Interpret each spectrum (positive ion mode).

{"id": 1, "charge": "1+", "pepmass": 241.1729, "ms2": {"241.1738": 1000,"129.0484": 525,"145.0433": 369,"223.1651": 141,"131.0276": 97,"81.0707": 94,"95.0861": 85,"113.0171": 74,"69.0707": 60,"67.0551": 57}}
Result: Low-mass fragments fit 95.0861 C7H11+, 81.0707 C6H9+, 69.0707 C5H9+, 67.0551 C5H7+. Formula: undetermined. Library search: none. RT = 2.6 min

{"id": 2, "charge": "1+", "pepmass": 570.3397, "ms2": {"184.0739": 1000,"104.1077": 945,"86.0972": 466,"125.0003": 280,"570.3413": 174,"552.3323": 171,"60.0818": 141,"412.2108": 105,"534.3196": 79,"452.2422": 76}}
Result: Tentatively the lipid LPC 18:1;O3 (C26H52NO10P, [M+H]+). RT = 2.4 min.
Peak formulas, by exact mass: 60.0818: C3H10N+; 86.0972: C5H12N+; 104.1077: C5H14NO+; 125.0003: C2H6O4P+; 184.0739: C5H15NO4P+; 412.2108: C17H35NO8P+ loss of C9H18O2; 452.2422: C20H39NO8P+ loss of C6H14O2; 552.3323: C26H51NO9P+ loss of H2O; 570.3413: C26H53NO10P+ (precursor)

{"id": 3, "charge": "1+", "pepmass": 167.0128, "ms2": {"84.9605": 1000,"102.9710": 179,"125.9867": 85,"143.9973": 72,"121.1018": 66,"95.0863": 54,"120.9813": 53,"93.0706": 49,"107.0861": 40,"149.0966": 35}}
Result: Likely inorganic or metal-containing ion. RT = 2.6 min

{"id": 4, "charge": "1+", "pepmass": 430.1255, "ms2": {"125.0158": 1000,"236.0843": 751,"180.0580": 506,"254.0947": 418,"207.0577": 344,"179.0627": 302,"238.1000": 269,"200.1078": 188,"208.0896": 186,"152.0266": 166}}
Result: Ion C19H25ClNO8+, likely [M+H]+ of C19H24ClNO8; structure open. RT = 2.5 min.
Possible structures for C19H24ClNO8 [M+H]+ (probability): 0.15 CN(OC1OC(C(=O)O)C(O)C(O)C1O)C1(c2ccccc2Cl)CCCCC1=O (in silico); 0.85 something else
Peak formulas, by exact mass: 125.0158: C7H6Cl+; 152.0266: C8H7ClN+; 179.0627: C11H12Cl+; 180.0580: C10H11ClN+; 200.1078: C13H14NO+; 207.0577: C12H12ClO+; 208.0896: C12H15ClN+; 236.0843: C13H15ClNO+ loss of C6H10O7; 238.1000: C13H17ClNO+ loss of C6H8O7; 254.0947: C13H17ClNO2+ loss of C6H8O6

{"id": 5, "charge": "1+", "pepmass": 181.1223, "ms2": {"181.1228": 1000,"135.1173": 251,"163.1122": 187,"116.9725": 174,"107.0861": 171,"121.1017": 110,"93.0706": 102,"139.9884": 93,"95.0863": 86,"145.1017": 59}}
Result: [M+H]+ of C11H16O2, probably Dihydroactinidiolide, CC1(C)CCCC2(C)OC(=O)C=C12. RT = 2.7 min.
Possible structures for C11H16O2 [M+H]+ (probability): 0.88 Dihydroactinidiolide, CC1(C)CCCC2(C)OC(=O)C=C12; 0.12 something else
Peak formulas, by exact mass: 93.0706: C7H9+ loss of C4H8O2; 95.0863: C7H11+ loss of C4H6O2; 107.0861: C8H11+ loss of C3H6O2; 121.1017: C9H13+ loss of C2H4O2; 135.1173: C10H15+ loss of CH2O2; 145.1017: C11H13+ loss of 2 H2O; 163.1122: C11H15O+ loss of H2O; 181.1228: C11H17O2+ (precursor)

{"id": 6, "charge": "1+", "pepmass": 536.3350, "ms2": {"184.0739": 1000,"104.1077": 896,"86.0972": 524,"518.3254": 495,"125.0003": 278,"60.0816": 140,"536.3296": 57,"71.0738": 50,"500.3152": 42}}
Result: Tentatively the lipid LPC 18:2;O (C26H50NO8P, [M+H]+). RT = 2.7 min.
Peak formulas, by exact mass: 60.0816: C3H10N+; 86.0972: C5H12N+; 104.1077: C5H14NO+; 125.0003: C2H6O4P+; 184.0739: C5H15NO4P+; 500.3152: C26H47NO6P+ loss of 2 H2O; 518.3254: C26H49NO7P+ loss of H2O

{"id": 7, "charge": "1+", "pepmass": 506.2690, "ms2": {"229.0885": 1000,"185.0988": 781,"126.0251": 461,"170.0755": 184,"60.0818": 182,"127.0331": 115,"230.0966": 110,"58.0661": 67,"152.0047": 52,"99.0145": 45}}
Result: Low-mass fragments fit 60.0818 C3H10N+, 58.0661 C3H8N+. Formula candidates: C26H40N3O5S+, score 0.08. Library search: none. RT = 2.4 min

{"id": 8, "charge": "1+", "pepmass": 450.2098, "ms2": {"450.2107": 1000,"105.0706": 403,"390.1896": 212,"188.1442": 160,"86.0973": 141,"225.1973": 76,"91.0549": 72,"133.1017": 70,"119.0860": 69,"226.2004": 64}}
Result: Neutral losses: C2H4O2 to 390.1896. Low-mass fragments fit 133.1017 C10H13+, 119.0860 C9H11+, 105.0706 C8H9+, 91.0549 C7H7+, 86.0973 C5H12N+. Commonly read as 91.0549 (benzyl or tropylium), though other structures fit. Formula candidates: C21H33NNaO8+, score 0.15. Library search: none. RT = 2.8 min

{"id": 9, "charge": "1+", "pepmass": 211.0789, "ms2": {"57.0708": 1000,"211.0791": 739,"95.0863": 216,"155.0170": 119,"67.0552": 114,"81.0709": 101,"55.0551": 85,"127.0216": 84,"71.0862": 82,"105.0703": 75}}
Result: Tentative composition C11H15O2S+. RT = 2.8 min.
Peak formulas, by exact mass: 55.0551: C4H7+ loss of C7H8O2S; 57.0708: C4H9+ loss of C7H6O2S; 67.0552: C5H7+ loss of C6H8O2S; 71.0862: C5H11+ loss of C6H4O2S; 81.0709: C6H9+ loss of C5H6O2S; 95.0863: C7H11+ loss of C4H4O2S; 105.0703: C8H9+ loss of C3H6O2S; 127.0216: C6H7OS+ loss of C5H8O; 155.0170: C7H7O2S+ loss of C4H8; 211.0791: C11H15O2S+ (precursor)

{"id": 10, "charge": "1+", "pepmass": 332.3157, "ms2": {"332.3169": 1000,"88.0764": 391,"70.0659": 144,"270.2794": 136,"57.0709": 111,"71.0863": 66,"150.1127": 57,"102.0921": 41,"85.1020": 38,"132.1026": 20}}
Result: Ion C19H42NO3+, likely [M+H]+ of C19H41NO3; structure open. RT = 2.7 min.
Possible structures for C19H41NO3 [M+H]+ (probability): 0.20 CCCCCCCCCCCCCN(CCO)CCOCCO (in silico); 0.80 something else
Peak formulas, by exact mass: 57.0709: C4H9+; 70.0659: C4H8N+; 71.0863: C5H11+; 85.1020: C6H13+; 88.0764: C4H10NO+; 102.0921: C5H12NO+; 132.1026: C6H14NO2+; 150.1127: C6H16NO3+ loss of C13H26; 332.3169: C19H42NO3+ (precursor)

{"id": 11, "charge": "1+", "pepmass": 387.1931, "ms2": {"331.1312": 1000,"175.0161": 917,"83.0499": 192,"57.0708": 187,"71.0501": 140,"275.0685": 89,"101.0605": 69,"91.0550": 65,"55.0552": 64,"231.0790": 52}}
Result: Tentative composition C21H27N2O5+. RT = 2.9 min.
Peak formulas, by exact mass: 55.0552: C4H7+; 57.0708: C4H9+; 71.0501: C4H7O+; 83.0499: C5H7O+; 91.0550: C7H7+; 101.0605: C5H9O2+; 275.0685: C13H11N2O5+ loss of C8H16; 331.1312: C17H19N2O5+ loss of C4H8

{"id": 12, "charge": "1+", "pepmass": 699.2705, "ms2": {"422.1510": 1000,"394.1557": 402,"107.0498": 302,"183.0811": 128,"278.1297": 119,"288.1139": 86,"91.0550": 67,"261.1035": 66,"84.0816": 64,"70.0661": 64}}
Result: Low-mass fragments fit 107.0498 C7H7O+, 91.0550 C7H7+, 84.0816 C5H10N+, 70.0661 C4H8N+. Formula: undetermined. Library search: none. RT = 2.7 min

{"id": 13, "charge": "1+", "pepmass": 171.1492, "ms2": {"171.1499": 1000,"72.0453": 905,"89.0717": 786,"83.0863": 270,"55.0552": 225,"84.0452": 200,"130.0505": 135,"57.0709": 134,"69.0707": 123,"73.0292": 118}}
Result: Tentatively 3-Cyclohexyl-1,1-dimethylurea, CN(C)C(=O)NC1CCCCC1 (C9H18N2O, [M+H]+). RT = 2.7 min.
Possible structures for C9H18N2O [M+H]+ (probability): 0.53 3-Cyclohexyl-1,1-dimethylurea, CN(C)C(=O)NC1CCCCC1; 0.47 something else
Peak formulas, by exact mass: 55.0552: C4H7+ loss of C5H12N2O; 57.0709: C4H9+ loss of C5H10N2O; 69.0707: C5H9+ loss of C4H10N2O; 72.0453: C3H6NO+ loss of C6H13N; 83.0863: C6H11+ loss of C3H8N2O; 84.0452: C4H6NO+ loss of C5H13N; 89.0717: C3H9N2O+ loss of C6H10; 171.1499: C9H19N2O+ (precursor)

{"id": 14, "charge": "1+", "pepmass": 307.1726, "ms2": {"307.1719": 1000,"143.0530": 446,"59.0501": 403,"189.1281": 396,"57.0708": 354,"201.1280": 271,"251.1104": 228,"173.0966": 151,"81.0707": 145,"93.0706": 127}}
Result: Neutral losses: C4H8 to 251.1104. Formula candidates: C18H27O2S+, score 0.88. Assuming C18H27O2S+: fragment formulas: 251.1104 C14H19O2S+, 201.1280 C14H17O+, 189.1281 C13H17O+, 173.0966 C12H13O+, 143.0530 C7H11OS+, 93.0706 C7H9+, 81.0707 C6H9+, 59.0501 C3H7O+, 57.0708 C4H9+. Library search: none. RT = 2.8 min

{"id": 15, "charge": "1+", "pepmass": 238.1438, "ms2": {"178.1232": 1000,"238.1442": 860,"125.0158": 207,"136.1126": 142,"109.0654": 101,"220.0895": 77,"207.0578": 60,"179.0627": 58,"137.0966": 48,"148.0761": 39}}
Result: Ion C13H20NO3+, likely [M+H]+ of C13H19NO3; structure open. Likely class: Azoles. RT = 2.7 min.
Peak formulas, by exact mass: 109.0654: C7H9O+ loss of C6H11NO2; 136.1126: C9H14N+ loss of C4H6O3; 137.0966: C9H13O+ loss of C4H7NO2; 178.1232: C11H16NO+ loss of C2H4O2; 238.1442: C13H20NO3+ (precursor)

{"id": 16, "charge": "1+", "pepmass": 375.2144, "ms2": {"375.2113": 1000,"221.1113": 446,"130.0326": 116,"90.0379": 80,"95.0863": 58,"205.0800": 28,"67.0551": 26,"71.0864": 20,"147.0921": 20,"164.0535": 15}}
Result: Low-mass fragments fit 95.0863 C7H11+, 67.0551 C5H7+. Formula: undetermined. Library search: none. RT = 2.6 min

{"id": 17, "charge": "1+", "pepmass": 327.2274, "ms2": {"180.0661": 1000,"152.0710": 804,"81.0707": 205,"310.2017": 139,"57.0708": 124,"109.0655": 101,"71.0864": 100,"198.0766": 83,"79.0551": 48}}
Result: Ion C17H31N2O4+, likely [M+NH4]+ of C17H27NO4; structure open. RT = 2.7 min.
Peak formulas, by exact mass: 57.0708: C4H9+; 71.0864: C5H11+; 79.0551: C6H7+; 81.0707: C6H9+; 109.0655: C7H9O+; 152.0710: C8H10NO2+ loss of C9H21NO2; 198.0766: C9H12NO4+ loss of C8H19N; 310.2017: C17H28NO4+ loss of NH3

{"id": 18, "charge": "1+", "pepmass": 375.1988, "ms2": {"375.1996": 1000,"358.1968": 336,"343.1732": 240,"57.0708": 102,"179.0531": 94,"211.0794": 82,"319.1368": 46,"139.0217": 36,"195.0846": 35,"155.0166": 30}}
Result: Probably not a sample metabolite as such: iron adduct ion, FeC18H38NOCl+. RT = 2.9 min

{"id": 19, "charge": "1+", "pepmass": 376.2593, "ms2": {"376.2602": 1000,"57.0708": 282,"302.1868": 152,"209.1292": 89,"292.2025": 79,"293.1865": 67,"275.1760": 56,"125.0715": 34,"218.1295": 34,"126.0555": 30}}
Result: [M+H]+ of C21H33N3O3, probably CC(C)(C)C(=O)Nc1cc(NC(=O)C(C)(C)C)cc(NC(=O)C(C)(C)C)c1. Likely class: Benzene and substituted derivatives. RT = 2.8 min.
Possible structures for C21H33N3O3 [M+H]+ (probability): 0.75 CC(C)(C)C(=O)Nc1cc(NC(=O)C(C)(C)C)cc(NC(=O)C(C)(C)C)c1; 0.25 something else
Peak formulas, by exact mass: 57.0708: C4H9+ (*C(C)(C)C); 125.0715: C6H9N2O+; 126.0555: C6H8NO2+; 209.1292: C11H17N2O2+ loss of C10H17NO; 218.1295: C12H16N3O+ loss of C9H18O2; 275.1760: C16H23N2O2+ (*c1cc(NC(=O)C(C)(C)C)cc(NC(=O)C(C)(C)C)c1); 292.2025: C16H26N3O2+ (*Nc1cc(NC(=O)C(C)(C)C)cc(NC(=O)C(C)(C)C)c1); 293.1865: C16H25N2O3+ loss of C5H9N; 302.1868: C17H24N3O2+ loss of C4H10O; 376.2602: C21H34N3O3+ (precursor)

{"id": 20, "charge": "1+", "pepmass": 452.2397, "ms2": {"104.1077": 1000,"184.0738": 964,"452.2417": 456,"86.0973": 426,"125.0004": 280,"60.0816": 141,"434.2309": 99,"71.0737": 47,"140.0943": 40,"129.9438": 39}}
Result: Ion C20H39NO8P+, likely [M+H]+ of C20H38NO8P; structure open. RT = 2.5 min.
Peak formulas, by exact mass: 60.0816: C3H10N+; 86.0973: C5H12N+; 104.1077: C5H14NO+; 125.0004: C2H6O4P+; 184.0738: C5H15NO4P+; 434.2309: C20H37NO7P+ loss of H2O; 452.2417: C20H39NO8P+ (precursor)

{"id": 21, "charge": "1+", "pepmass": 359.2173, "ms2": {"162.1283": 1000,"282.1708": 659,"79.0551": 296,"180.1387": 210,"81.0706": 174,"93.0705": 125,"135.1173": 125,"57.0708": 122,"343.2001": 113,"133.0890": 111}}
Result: Ion C17H31N2O6+, likely [M+NH4]+ of C17H27NO6; structure open. RT = 2.8 min.
Peak formulas, by exact mass: 57.0708: C4H9+; 79.0551: C6H7+; 81.0706: C6H9+; 93.0705: C7H9+; 133.0890: C9H11N+•; 135.1173: C10H15+; 162.1283: C11H16N+ loss of C6H15NO6; 180.1387: C11H18NO+ loss of C6H13NO5; 282.1708: C15H24NO4+ loss of C2H7NO2; 343.2001: C17H29NO6+•

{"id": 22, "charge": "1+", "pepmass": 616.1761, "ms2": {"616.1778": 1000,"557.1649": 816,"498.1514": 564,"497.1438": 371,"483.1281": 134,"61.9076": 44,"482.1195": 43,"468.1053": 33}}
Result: Formula candidates: C40H26NO6+, score 0.09. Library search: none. RT = 2.7 min

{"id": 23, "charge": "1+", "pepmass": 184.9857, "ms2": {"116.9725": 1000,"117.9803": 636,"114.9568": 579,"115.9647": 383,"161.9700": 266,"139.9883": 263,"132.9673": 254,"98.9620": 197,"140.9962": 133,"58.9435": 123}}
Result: Likely inorganic or metal-containing ion. RT = 2.7 min

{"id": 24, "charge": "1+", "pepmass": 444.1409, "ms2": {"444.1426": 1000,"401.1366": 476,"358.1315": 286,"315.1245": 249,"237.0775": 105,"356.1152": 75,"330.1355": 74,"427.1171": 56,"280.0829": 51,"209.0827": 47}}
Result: Likely metal adduct ion. RT = 2.5 min

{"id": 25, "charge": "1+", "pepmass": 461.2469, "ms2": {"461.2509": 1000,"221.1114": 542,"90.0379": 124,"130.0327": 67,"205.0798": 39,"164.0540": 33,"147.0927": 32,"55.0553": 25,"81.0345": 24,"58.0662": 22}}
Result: Formula candidates: C25H37N2O4S+, score 0.62. If right, neutral C25H36N2O4S, [M+H]+. Assuming C25H37N2O4S+: fragment formulas: 221.1114 C12H17N2S+, 205.0798 C11H13N2S+, 164.0540 C9H10NS+, 147.0927 C9H11N2+, 130.0327 C5H8NOS+, 90.0379 C3H8NS+, 81.0345 C5H5O+, 58.0662 C3H8N+, 55.0553 C4H7+. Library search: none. RT = 2.7 min

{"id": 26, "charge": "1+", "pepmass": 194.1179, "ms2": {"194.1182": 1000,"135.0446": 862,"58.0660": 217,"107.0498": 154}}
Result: Ion C11H16NO2+, likely [M]+ of C11H16NO2; structure open. RT = 2.8 min.
Possible structures for C11H16NO2 [M]+ (probability): 0.57 (4-carboxyphenyl)methyl-trimethylazanium, C[N+](C)(C)Cc1ccc(C(=O)O)cc1; 0.06 (3-carboxyphenyl)methyl-trimethylazanium, C[N+](C)(C)Cc1cccc(C(=O)O)c1; 0.37 something else
Peak formulas, by exact mass: 58.0660: C3H8N+ loss of C8H8O2; 107.0498: C7H7O+ loss of C4H9NO; 135.0446: C8H7O2+ loss of C3H9N; 194.1182: C11H16NO2+ (precursor)

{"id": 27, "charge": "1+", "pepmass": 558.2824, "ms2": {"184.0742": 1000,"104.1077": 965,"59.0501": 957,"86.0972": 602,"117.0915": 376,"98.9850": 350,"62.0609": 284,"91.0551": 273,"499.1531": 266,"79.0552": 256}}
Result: Formula candidates: C27H45NO9P+, score 0.68. If right, neutral C27H44NO9P, [M+H]+. Assuming C27H45NO9P+: fragment formulas: 184.0742 C5H15NO4P+, 117.0915 C6H13O2+, 104.1077 C5H14NO+, 98.9850 H4O4P+, 91.0551 C7H7+, 86.0972 C5H12N+, 79.0552 C6H7+, 62.0609 C2H8NO+, 59.0501 C3H7O+. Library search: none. RT = 2.7 min

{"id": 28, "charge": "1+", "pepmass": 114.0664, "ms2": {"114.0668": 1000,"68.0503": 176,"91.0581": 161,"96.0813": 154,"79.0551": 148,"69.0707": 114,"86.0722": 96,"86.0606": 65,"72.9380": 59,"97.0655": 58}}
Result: The ion is C4H8N3O+. This scan alone may not settle the call. RT = 2.5 min

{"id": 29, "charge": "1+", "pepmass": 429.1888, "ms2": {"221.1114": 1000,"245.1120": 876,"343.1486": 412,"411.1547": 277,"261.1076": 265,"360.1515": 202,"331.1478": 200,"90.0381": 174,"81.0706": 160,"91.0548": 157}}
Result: Low-mass fragments fit 91.0548 C7H7+, 81.0706 C6H9+. Commonly read as 91.0548 (benzyl or tropylium), though other structures fit. Formula: undetermined. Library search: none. RT = 2.6 min

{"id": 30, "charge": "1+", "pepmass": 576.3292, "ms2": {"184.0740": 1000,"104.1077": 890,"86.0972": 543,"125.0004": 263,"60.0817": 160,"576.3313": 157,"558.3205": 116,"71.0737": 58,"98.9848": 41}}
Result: Ion C28H51NO9P+, likely [M+H]+ of C28H50NO9P; structure open. Likely class: Glycerophospholipids. RT = 2.7 min.
Peak formulas, by exact mass: 60.0817: C3H10N+; 86.0972: C5H12N+; 98.9848: H4O4P+; 104.1077: C5H14NO+; 125.0004: C2H6O4P+; 184.0740: C5H15NO4P+; 558.3205: C28H49NO8P+ loss of H2O; 576.3313: C28H51NO9P+ (precursor)

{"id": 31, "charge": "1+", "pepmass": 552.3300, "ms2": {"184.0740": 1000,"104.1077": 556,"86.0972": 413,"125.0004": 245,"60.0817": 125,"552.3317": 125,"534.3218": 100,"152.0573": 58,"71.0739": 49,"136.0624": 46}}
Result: Tentatively the lipid LPC 18:2;O2 (C26H50NO9P, [M+H]+). RT = 2.6 min.
Peak formulas, by exact mass: 60.0817: C3H10N+; 86.0972: C5H12N+; 104.1077: C5H14NO+; 125.0004: C2H6O4P+; 184.0740: C5H15NO4P+; 534.3218: C26H49NO8P+ loss of H2O; 552.3317: C26H51NO9P+ (precursor)

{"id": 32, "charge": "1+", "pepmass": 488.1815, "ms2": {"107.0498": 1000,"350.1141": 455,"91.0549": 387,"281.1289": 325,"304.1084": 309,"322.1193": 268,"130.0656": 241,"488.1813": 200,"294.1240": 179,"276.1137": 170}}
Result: Ion C27H26N3O6+, likely [M+H]+ of C27H25N3O6; structure open. RT = 2.6 min.
Peak formulas, by exact mass: 91.0549: C7H7+; 107.0498: C7H7O+; 130.0656: C9H8N+; 276.1137: C17H14N3O+; 281.1289: C17H17N2O2+; 294.1240: C14H18N2O5+•; 304.1084: C15H16N2O5+•; 322.1193: C18H16N3O3+ loss of C9H10O3; 350.1141: C19H16N3O4+ loss of C8H10O2; 488.1813: C27H26N3O6+ (precursor)

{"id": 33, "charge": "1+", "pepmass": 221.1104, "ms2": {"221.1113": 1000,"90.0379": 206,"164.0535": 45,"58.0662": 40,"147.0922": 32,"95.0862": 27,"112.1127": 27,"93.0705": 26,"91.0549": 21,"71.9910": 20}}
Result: Tentatively Xylazine, Cc1cccc(C)c1NC1=NCCCS1 (C12H16N2S, [M+H]+). Likely class: Benzene and substituted derivatives. RT = 2.5 min.
Possible structures for C12H16N2S [M+H]+ (probability): 0.65 Xylazine, Cc1cccc(C)c1NC1=NCCCS1; 0.03 N-(3,5-dimethylphenyl)-5,6-dihydro-4H-1,3-thiazin-2-amine, Cc1cc(C)cc(NC2=NCCCS2)c1; 0.32 something else
Peak formulas, by exact mass: 58.0662: C3H8N+ loss of C9H9NS; 71.9910: C2H2NS+ loss of C10H15N; 90.0379: C3H8NS+ loss of C9H9N; 91.0549: C7H7+ loss of C5H10N2S; 93.0705: C7H9+ loss of C5H8N2S; 95.0862: C7H11+ loss of C5H6N2S; 112.1127: C7H14N+ loss of C5H3NS; 147.0922: C9H11N2+ loss of C3H6S; 164.0535: C9H10NS+ loss of C3H7N; 221.1113: C12H17N2S+ (precursor)

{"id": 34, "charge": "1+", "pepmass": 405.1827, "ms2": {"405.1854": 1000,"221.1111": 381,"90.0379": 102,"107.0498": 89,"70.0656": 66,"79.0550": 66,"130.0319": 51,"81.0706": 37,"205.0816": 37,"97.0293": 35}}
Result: Low-mass fragments fit 107.0498 C7H7O+, 97.0293 C5H5O2+, 81.0706 C6H9+, 79.0550 C6H7+, 70.0656 C4H8N+. Commonly read as 70.0656 (proline immonium), though other structures fit. Formula: undetermined. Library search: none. RT = 2.5 min

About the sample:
Instrument: Q Exactive Plus
Run type: pooled QC
Method: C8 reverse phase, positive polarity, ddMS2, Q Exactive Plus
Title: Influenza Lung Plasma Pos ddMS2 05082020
